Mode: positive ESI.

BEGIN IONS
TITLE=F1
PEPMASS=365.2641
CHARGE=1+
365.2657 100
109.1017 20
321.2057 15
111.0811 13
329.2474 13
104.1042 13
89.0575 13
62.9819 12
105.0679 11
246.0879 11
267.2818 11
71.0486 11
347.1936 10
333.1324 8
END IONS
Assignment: Fragments with one fitting formula: 111.0811 C7H11O+, 109.1017 C8H13+. Formula: undetermined. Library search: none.

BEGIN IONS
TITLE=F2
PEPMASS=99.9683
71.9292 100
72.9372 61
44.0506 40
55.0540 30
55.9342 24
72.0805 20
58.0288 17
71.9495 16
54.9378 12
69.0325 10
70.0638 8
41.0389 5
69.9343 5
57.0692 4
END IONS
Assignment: Formula: undetermined. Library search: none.

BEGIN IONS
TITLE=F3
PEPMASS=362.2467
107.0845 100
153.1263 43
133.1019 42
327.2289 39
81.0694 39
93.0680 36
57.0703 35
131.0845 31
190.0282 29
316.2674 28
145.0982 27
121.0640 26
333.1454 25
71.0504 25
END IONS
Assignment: Fragments with one fitting formula: 133.1019 C10H13+, 81.0694 C6H9+, 57.0703 C4H9+. Formula: undetermined. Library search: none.

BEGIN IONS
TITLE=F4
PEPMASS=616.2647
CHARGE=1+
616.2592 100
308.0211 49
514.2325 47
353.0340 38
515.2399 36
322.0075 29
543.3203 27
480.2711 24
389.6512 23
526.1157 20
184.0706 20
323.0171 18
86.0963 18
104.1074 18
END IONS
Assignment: Fragments with one fitting formula: 104.1074 C5H14NO+, 86.0963 C5H12N+. Often a marker: 104.1074 (choline); isomers are possible. Formula: undetermined. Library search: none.

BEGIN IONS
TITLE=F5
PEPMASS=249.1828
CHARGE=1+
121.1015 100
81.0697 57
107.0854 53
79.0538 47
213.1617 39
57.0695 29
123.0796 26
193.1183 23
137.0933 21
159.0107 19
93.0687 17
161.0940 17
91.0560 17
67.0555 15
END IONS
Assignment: Ion formula probably C11H25N2O4+. The call may need more than this one scan. Estimated probability 0.57.
Peaks: 57.0695 = C4H9+ (loss of C7H16N2O4) | 79.0538 = C6H7+ (loss of C5H18N2O4) | 81.0697 = C6H9+ (loss of C5H16N2O4) | 93.0687 = C7H9+ (loss of C4H16N2O4) | 107.0854 = C8H11+ (loss of C3H14N2O4) | 121.1015 = C9H13+ (loss of C2H12N2O4) | 123.0796 = C8H11O+ (loss of C3H14N2O3) | 193.1183 = C7H17N2O4+ (loss of C4H8)

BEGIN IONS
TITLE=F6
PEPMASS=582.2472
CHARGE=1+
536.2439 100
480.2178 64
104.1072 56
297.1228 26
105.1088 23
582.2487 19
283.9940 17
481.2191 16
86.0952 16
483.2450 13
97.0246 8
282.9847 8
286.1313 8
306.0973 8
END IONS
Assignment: Fragments with one fitting formula: 104.1072 C5H14NO+, 86.0952 C5H12N+. Often a marker: 104.1072 (choline), 86.0952 (leucine or isoleucine immonium); isomers are possible. Formula: undetermined. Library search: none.

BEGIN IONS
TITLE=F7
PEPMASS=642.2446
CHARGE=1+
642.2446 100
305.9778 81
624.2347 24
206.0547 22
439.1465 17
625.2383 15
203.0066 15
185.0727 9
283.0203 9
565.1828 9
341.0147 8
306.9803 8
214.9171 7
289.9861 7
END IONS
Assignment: Mass differences fit H2O to 624.2347. Formula: undetermined. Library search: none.

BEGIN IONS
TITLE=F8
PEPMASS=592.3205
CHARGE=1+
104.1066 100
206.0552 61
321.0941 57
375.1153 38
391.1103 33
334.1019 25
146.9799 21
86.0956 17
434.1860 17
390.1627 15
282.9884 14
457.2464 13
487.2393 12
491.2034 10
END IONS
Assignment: Fragments with one fitting formula: 104.1066 C5H14NO+, 86.0956 C5H12N+. Often a marker: 104.1066 (choline), 86.0956 (leucine or isoleucine immonium); isomers are possible. Formula: undetermined. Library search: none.

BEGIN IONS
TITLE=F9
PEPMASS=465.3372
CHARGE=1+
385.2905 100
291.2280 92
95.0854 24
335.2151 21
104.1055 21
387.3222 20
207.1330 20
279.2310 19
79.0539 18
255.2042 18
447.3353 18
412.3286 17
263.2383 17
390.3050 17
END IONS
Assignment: Mass differences fit C2H5NO2 to 390.3050. Fragments with one fitting formula: 95.0854 C7H11+, 79.0539 C6H7+. Formula: undetermined. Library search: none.

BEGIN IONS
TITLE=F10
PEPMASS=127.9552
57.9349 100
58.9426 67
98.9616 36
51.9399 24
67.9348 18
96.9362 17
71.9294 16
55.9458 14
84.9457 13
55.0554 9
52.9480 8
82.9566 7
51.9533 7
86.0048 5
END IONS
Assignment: Likely inorganic or metal-containing ion. Estimated probability 0.80.

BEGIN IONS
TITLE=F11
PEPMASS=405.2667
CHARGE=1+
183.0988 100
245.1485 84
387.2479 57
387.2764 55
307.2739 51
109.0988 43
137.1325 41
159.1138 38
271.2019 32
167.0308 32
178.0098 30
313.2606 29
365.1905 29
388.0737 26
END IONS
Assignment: Fragments with one fitting formula: 137.1325 C10H17+. Formula: undetermined. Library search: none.

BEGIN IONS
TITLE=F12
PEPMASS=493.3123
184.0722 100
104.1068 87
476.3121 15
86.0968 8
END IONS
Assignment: Fragments with one fitting formula: 104.1068 C5H14NO+, 86.0968 C5H12N+. Often a marker: 104.1068 (choline); isomers are possible. Formula: undetermined. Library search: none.

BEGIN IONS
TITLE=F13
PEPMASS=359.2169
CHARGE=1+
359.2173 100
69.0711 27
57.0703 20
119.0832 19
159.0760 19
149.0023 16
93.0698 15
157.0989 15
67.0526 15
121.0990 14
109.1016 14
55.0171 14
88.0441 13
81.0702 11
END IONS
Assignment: Fragments with one fitting formula: 109.1016 C8H13+, 93.0698 C7H9+, 81.0702 C6H9+, 57.0703 C4H9+, 55.0171 C3H3O+. Formula: undetermined. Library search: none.

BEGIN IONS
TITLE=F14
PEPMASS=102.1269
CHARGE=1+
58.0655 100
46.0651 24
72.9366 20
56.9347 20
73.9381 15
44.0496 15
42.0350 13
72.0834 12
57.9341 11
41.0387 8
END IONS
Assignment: Likely Triethylamine, CCN(CC)CC (C6H15N, [M+H]+). Class: Organonitrogen compounds. Estimated probability 0.78.
Peaks: 41.0387 = C3H5+ (loss of C3H11N) | 44.0496 = C2H6N+ (loss of C4H10) | 46.0651 = C2H8N+ (loss of C4H8) | 58.0655 = C3H8N+ (loss of C3H8)
Structure candidates for C6H15N [M+H]+, most likely first: 0.78 Triethylamine, CCN(CC)CC | 0.22 none of these

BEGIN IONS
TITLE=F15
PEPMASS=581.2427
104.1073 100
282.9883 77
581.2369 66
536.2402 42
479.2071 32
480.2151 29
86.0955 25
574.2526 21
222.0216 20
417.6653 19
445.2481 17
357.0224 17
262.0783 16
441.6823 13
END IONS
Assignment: Fragments with one fitting formula: 104.1073 C5H14NO+, 86.0955 C5H12N+. Often a marker: 104.1073 (choline), 86.0955 (leucine or isoleucine immonium); isomers are possible. Formula: undetermined. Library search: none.

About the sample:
Source: Homo sapiens
Acquired on: 6545 Q-TOF LC/MS
Study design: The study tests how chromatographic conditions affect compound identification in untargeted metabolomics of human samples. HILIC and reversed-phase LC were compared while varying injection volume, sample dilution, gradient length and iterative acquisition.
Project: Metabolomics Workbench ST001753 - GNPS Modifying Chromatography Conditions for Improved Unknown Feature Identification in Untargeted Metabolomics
